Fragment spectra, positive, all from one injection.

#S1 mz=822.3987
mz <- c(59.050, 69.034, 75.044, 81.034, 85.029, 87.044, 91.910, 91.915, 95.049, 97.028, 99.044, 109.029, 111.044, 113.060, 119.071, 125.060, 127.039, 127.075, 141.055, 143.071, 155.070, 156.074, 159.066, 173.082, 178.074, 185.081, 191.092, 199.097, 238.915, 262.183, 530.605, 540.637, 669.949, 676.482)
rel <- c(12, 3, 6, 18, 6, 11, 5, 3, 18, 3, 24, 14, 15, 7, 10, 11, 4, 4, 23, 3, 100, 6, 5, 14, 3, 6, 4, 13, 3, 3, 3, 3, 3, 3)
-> Small ions: 155.070 C8H11O3+, 141.055 C7H9O3+, 125.060 C7H9O2+, 119.071 C5H11O3+, 113.060 C6H9O2+, 111.044 C6H7O2+, 109.029 C6H5O2+, 99.044 C5H7O2+, 95.049 C6H7O+, 87.044 C4H7O2+, 85.029 C4H5O2+, 81.034 C5H5O+, 75.044 C3H7O2+, 59.050 C3H7O+. It comes off at 306 s.

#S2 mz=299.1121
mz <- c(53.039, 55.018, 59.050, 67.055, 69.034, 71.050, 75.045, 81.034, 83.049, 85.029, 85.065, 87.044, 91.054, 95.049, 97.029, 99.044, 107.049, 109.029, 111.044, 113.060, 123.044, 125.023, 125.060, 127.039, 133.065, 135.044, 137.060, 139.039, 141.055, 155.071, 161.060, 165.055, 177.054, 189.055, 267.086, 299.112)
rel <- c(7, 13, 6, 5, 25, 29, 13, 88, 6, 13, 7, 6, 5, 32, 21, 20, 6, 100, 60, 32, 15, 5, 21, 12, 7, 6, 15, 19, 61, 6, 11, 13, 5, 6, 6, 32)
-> Ion formula probably C14H19O7+. It comes off at 307 s.
Assigned peaks: 53.039 C4H5+ | 55.018 C3H3O+ | 59.050 C3H7O+ | 67.055 C5H7+ | 69.034 C4H5O+ | 71.050 C4H7O+ | 75.045 C3H7O2+ | 81.034 C5H5O+ | 83.049 C5H7O+ | 85.029 C4H5O2+ | 85.065 C5H9O+ | 87.044 C4H7O2+ | 91.054 C7H7+ | 95.049 C6H7O+ | 97.029 C5H5O2+ | 99.044 C5H7O2+ | 107.049 C7H7O+ | 109.029 C6H5O2+ | 111.044 C6H7O2+ | 113.060 C6H9O2+ | 123.044 C7H7O2+ | 125.023 C6H5O3+ | 125.060 C7H9O2+ | 127.039 C6H7O3+ | 133.065 C9H9O+ | 135.044 C8H7O2+ | 137.060 C8H9O2+ | 139.039 C7H7O3+ | 141.055 C7H9O3+ | 155.071 C8H11O3+ | 161.060 C10H9O2+ | 165.055 C9H9O3+ | 177.054 C10H9O3+ | 189.055 C11H9O3+ | 267.086 C13H15O6+ (loss of CH4O) | 299.112 C14H19O7+ precursor

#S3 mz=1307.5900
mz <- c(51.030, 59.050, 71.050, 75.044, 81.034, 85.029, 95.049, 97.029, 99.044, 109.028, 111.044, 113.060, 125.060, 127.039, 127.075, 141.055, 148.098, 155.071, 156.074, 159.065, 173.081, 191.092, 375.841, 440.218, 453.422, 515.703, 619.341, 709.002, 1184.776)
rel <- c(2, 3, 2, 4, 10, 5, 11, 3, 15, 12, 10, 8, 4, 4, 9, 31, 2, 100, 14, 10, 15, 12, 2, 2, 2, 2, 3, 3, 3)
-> Small ions: 159.065 C7H11O4+, 155.071 C8H11O3+, 141.055 C7H9O3+, 127.075 C7H11O2+, 113.060 C6H9O2+, 111.044 C6H7O2+, 109.028 C6H5O2+, 99.044 C5H7O2+, 95.049 C6H7O+, 81.034 C5H5O+. It comes off at 307 s.

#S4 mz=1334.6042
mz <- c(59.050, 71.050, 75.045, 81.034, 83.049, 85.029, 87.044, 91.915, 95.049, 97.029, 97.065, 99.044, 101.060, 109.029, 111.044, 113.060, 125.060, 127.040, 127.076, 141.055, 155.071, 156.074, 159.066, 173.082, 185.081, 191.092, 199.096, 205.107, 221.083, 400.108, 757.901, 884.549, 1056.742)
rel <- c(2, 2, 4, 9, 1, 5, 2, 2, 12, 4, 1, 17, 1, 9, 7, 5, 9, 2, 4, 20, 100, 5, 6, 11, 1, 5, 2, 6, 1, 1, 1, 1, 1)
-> Small ions: 159.066 C7H11O4+, 155.071 C8H11O3+, 141.055 C7H9O3+, 125.060 C7H9O2+, 113.060 C6H9O2+, 111.044 C6H7O2+, 109.029 C6H5O2+, 99.044 C5H7O2+, 95.049 C6H7O+, 81.034 C5H5O+. It comes off at 308 s.

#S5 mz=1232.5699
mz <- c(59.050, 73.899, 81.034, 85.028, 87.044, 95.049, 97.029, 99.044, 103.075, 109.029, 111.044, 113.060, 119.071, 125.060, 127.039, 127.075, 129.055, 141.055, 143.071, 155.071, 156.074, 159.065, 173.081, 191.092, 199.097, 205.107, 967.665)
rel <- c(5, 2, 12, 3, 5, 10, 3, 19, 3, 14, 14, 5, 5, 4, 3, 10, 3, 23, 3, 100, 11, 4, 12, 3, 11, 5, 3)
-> Small ions: 173.081 C8H13O4+, 155.071 C8H11O3+, 141.055 C7H9O3+, 127.075 C7H11O2+, 119.071 C5H11O3+, 113.060 C6H9O2+, 111.044 C6H7O2+, 109.029 C6H5O2+, 99.044 C5H7O2+, 95.049 C6H7O+, 81.034 C5H5O+. It comes off at 308 s.

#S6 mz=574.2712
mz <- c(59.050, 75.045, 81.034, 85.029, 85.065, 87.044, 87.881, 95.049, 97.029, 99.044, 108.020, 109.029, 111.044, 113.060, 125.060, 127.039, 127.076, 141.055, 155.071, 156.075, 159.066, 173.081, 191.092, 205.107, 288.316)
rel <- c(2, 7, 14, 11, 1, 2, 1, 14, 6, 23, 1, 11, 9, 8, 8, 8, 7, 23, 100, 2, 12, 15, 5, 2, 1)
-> C23H44NO15+; most likely C23H40O15 as [M+NH4]+. No structure assigned. It comes off at 308 s.
Assigned peaks: 75.045 C3H7O2+ | 81.034 C5H5O+ | 85.029 C4H5O2+ | 95.049 C6H7O+ | 97.029 C5H5O2+ | 99.044 C5H7O2+ | 109.029 C6H5O2+ | 111.044 C6H7O2+ | 113.060 C6H9O2+ | 125.060 C7H9O2+ | 127.039 C6H7O3+ | 127.076 C7H11O2+ | 141.055 C7H9O3+ | 155.071 C8H11O3+ | 159.066 C7H11O4+ | 173.081 C8H13O4+ | 191.092 C8H15O5+

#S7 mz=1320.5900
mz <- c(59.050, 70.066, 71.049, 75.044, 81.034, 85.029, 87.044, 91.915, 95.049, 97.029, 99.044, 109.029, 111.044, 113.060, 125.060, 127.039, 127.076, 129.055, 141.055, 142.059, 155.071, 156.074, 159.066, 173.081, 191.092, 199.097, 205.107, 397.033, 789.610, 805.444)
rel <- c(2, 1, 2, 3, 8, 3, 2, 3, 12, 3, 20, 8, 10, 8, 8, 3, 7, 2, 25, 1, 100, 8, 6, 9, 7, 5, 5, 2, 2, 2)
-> Small ions: 159.066 C7H11O4+, 155.071 C8H11O3+, 141.055 C7H9O3+, 127.076 C7H11O2+, 125.060 C7H9O2+, 113.060 C6H9O2+, 111.044 C6H7O2+, 109.029 C6H5O2+, 99.044 C5H7O2+, 95.049 C6H7O+, 81.034 C5H5O+. It comes off at 309 s.

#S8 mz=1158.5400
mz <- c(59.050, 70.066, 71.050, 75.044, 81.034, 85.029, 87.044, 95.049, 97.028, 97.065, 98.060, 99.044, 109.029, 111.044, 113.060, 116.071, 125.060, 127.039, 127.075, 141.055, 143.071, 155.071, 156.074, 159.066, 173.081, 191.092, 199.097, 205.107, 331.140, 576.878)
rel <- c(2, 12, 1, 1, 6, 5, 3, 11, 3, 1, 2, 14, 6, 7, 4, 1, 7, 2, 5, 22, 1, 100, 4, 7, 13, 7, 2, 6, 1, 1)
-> Ion formula probably C48H88NO30+. It comes off at 309 s.
Ranked candidates for C48H84O30 [M+NH4]+: COCC1OC2OC3C(COC)OC(OC4C(COC)OC(OC5C(COC)OC(OC6C(COC)OC(OC7C(COC)OC(OC1C(O)C2OC)C(OC)C7O)C(OC)C6O)C(OC)C5O)C(OC)C4O)C(OC)C3O 0.30 | COC1C2OC(CO)C(OC3OC(CO)C(OC4OC(CO)C(OC5OC(CO)C(OC6OC(CO)C(OC7OC(CO)C(O2)C(OC)C7OC)C(OC)C6OC)C(OC)C5OC)C(OC)C4OC)C(OC)C3OC)C1OC 0.08 | other 0.62
Assigned peaks: 81.034 C5H5O+ | 85.029 C4H5O2+ | 95.049 C6H7O+ | 99.044 C5H7O2+ | 109.029 C6H5O2+ | 111.044 C6H7O2+ | 125.060 C7H9O2+ | 127.075 C7H11O2+ | 141.055 C7H9O3+ | 155.071 C8H11O3+ | 159.066 C7H11O4+ | 173.081 C8H13O4+ | 191.092 C8H15O5+ | 205.107 C9H17O5+

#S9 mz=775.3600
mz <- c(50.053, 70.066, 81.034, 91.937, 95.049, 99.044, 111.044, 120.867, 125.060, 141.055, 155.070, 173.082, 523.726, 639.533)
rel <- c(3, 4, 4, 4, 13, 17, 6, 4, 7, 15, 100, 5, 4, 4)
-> Small ions: 155.070 C8H11O3+, 141.055 C7H9O3+, 125.060 C7H9O2+, 111.044 C6H7O2+, 99.044 C5H7O2+, 95.049 C6H7O+. It comes off at 309 s.

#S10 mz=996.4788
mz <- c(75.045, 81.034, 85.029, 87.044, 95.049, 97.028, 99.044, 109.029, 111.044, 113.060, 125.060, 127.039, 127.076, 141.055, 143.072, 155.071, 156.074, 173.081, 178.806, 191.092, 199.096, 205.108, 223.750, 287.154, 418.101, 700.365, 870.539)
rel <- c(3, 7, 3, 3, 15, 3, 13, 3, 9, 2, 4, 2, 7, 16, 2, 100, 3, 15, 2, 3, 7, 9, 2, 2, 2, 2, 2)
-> Small ions: 173.081 C8H13O4+, 155.071 C8H11O3+, 141.055 C7H9O3+, 127.076 C7H11O2+, 111.044 C6H7O2+, 99.044 C5H7O2+, 95.049 C6H7O+, 81.034 C5H5O+. It comes off at 310 s.

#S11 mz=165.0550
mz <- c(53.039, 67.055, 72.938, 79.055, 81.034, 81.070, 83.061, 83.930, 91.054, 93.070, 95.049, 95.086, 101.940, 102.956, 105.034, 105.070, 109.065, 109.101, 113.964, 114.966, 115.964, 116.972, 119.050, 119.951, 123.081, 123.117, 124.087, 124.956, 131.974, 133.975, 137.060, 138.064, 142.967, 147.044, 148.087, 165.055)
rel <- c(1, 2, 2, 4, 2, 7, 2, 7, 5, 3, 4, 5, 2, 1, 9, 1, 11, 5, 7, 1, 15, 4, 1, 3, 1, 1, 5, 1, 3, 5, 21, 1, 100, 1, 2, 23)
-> Ion formula C9H9O3+; adduct and structure open. Some main peaks are unassigned, so the spectrum may be mixed. It comes off at 310 s.

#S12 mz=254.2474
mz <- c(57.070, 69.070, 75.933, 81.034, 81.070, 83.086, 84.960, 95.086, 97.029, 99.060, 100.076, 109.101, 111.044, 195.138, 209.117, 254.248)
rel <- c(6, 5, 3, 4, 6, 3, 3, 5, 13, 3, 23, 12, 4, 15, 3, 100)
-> Ion formula C16H32NO+; adduct and structure open. A better scan would help confirm this. It comes off at 310 s.
Assigned peaks: 57.070 C4H9+ | 69.070 C5H9+ | 81.034 C5H5O+ | 81.070 C6H9+ | 83.086 C6H11+ | 95.086 C7H11+ | 100.076 C5H10NO+ | 109.101 C8H13+ | 254.248 C16H32NO+ precursor

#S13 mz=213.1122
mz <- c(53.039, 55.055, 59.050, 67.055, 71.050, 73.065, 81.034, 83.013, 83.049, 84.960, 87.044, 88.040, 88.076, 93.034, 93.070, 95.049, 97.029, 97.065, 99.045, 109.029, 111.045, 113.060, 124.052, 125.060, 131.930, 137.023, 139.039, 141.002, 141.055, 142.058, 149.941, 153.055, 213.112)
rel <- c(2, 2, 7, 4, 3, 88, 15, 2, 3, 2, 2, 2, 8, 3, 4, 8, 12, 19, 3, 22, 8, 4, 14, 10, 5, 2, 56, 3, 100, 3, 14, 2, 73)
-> C11H17O4+; most likely C11H16O4 as [M+H]+. No structure assigned. It comes off at 310 s.
Assigned peaks: 59.050 C3H7O+ | 67.055 C5H7+ | 73.065 C4H9O+ | 81.034 C5H5O+ | 95.049 C6H7O+ | 97.029 C5H5O2+ | 97.065 C6H9O+ | 109.029 C6H5O2+ | 111.045 C6H7O2+ | 113.060 C6H9O2+ | 124.052 C7H8O2+• | 125.060 C7H9O2+ (loss of C4H8O2) | 139.039 C7H7O3+ (loss of C4H10O) | 141.055 C7H9O3+ (loss of C4H8O) | 213.112 C11H17O4+ precursor

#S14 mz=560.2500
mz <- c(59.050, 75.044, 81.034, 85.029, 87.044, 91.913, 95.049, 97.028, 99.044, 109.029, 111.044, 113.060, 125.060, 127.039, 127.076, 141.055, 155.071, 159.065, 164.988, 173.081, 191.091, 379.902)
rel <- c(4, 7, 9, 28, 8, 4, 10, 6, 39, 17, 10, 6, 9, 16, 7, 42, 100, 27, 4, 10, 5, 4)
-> Ranked ion formulas (unconfirmed): C29H38NO10+ (94% of fragment height). Top candidate: [M+NH4]+ of C29H34O10. Under C29H38NO10+: fragments: 191.091 C8H15O5+, 173.081 C8H13O4+, 159.065 C7H11O4+, 155.071 C8H11O3+, 141.055 C7H9O3+, 127.076 C7H11O2+, 127.039 C6H7O3+, 125.060 C7H9O2+, 113.060 C6H9O2+, 111.044 C6H7O2+, 109.029 C6H5O2+, 99.044 C5H7O2+, 97.028 C5H5O2+, 95.049 C6H7O+, 87.044 C4H7O2+, 85.029 C4H5O2+, 81.034 C5H5O+, 75.044 C3H7O2+. It comes off at 311 s.

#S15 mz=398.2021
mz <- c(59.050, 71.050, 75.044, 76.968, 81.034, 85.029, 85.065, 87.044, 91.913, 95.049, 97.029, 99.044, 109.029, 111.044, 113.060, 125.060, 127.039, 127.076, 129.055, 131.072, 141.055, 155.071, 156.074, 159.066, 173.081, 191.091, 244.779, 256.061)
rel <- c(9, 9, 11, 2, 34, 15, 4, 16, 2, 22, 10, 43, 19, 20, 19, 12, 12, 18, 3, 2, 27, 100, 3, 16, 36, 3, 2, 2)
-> C16H32NO10+; most likely C16H28O10 as [M+NH4]+. No structure assigned. It comes off at 311 s.
Assigned peaks: 59.050 C3H7O+ | 71.050 C4H7O+ | 75.044 C3H7O2+ | 81.034 C5H5O+ | 85.029 C4H5O2+ | 87.044 C4H7O2+ | 95.049 C6H7O+ | 97.029 C5H5O2+ | 99.044 C5H7O2+ | 109.029 C6H5O2+ | 111.044 C6H7O2+ | 113.060 C6H9O2+ | 125.060 C7H9O2+ | 127.039 C6H7O3+ | 127.076 C7H11O2+ | 141.055 C7H9O3+ | 155.071 C8H11O3+ | 159.066 C7H11O4+ | 173.081 C8H13O4+

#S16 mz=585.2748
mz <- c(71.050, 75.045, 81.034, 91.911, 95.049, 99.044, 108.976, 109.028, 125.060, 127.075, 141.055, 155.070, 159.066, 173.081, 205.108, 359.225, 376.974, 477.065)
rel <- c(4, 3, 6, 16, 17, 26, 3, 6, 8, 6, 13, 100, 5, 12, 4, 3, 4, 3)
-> C25H45O15+; most likely C25H44O15 as [M+H]+. No structure assigned. It comes off at 311 s.
Assigned peaks: 71.050 C4H7O+ | 81.034 C5H5O+ | 95.049 C6H7O+ | 99.044 C5H7O2+ | 109.028 C6H5O2+ | 125.060 C7H9O2+ | 127.075 C7H11O2+ | 141.055 C7H9O3+ | 155.070 C8H11O3+ | 159.066 C7H11O4+ | 173.081 C8H13O4+ | 205.108 C9H17O5+

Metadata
Sample origin: Homo sapiens
Instrument: Q Exactive
Sample metadata: extract: 80% methanol; material: saliva; time: 10:00 h
Dataset: SEED - Saliva Dataset
